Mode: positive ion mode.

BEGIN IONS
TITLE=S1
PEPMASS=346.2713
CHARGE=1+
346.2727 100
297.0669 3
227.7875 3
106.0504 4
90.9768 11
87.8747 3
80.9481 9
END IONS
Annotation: The ion is C20H37NNaO2+. This ion alone may not settle the call. It comes off at 418 s.

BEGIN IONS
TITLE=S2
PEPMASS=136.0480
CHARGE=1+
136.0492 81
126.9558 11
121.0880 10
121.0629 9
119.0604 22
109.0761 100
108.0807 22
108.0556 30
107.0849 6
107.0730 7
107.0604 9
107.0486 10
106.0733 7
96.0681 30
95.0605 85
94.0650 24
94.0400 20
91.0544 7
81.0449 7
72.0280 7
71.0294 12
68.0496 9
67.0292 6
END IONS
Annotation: Fragments with one fitting formula: 94.0400 C4H4N3+, 81.0449 C4H5N2+, 68.0496 C4H6N+, 67.0292 C3H3N2+. No confident formula. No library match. It comes off at 418 s.

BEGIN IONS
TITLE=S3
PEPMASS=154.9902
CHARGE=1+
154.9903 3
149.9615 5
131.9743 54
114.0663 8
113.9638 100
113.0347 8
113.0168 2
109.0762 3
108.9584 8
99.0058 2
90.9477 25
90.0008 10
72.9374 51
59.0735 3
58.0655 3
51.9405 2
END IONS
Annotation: Reads as inorganic or metal-containing ion. It comes off at 419 s.
